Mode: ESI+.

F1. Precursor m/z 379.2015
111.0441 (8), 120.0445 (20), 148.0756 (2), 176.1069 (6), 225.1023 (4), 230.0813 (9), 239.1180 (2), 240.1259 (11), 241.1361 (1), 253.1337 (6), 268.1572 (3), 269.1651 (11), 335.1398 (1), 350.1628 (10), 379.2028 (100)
Likely formula C23H26N2O3 ([M+H]+, ion C23H27N2O3+). Likely class: Benzene and substituted derivatives. Estimated probability 0.81. tR 9.4 min.
Peak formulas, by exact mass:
- m/z 379.2028 C23H27N2O3+ precursor
- m/z 350.1628 C21H22N2O3+•
- m/z 335.1398 C20H19N2O3+ (loss of C3H8)
- m/z 269.1651 C17H21N2O+
- m/z 268.1572 C17H20N2O+•
- m/z 253.1337 C16H17N2O+
- m/z 240.1259 C15H16N2O+•
- m/z 239.1180 C15H15N2O+
- m/z 230.0813 C13H12NO3+
- m/z 225.1023 C14H13N2O+
- m/z 176.1069 C11H14NO+
- m/z 148.0756 C9H10NO+
- m/z 120.0445 C7H6NO+
- m/z 111.0441 C6H7O2+

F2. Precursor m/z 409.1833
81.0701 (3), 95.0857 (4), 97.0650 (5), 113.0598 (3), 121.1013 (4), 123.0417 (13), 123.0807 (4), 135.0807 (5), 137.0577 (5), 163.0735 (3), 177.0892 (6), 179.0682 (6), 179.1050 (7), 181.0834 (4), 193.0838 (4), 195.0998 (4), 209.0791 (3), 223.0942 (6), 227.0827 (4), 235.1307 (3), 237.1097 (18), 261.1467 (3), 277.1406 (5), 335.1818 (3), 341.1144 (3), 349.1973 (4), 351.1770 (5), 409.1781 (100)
Losses from the precursor: C2H2O3 to 335.1818, C5H8O4 to 277.1406. Small ions: 135.0807 C9H11O+, 123.0807 C8H11O+, 121.1013 C9H13+, 113.0598 C6H9O2+, 97.0650 C6H9O+, 95.0857 C7H11+, 81.0701 C6H9+. tR 9.5 min.

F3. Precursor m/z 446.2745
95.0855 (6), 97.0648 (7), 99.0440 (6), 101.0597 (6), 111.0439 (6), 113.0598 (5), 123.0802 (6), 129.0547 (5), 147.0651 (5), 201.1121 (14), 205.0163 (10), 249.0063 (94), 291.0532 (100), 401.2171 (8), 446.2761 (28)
Tentative composition C22H40NO8+. This spectrum alone may not be enough to confirm it. Some main peaks are unassigned, so the spectrum may be mixed. tR 9.5 min.

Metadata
Source given for the study: environmental samples
Mass spectrometer: Q Exactive
Preparation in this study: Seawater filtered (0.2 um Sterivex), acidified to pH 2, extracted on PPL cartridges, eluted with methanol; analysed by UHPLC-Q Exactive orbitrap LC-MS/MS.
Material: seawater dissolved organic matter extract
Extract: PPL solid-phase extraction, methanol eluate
Setting: dark incubation experiment
Title: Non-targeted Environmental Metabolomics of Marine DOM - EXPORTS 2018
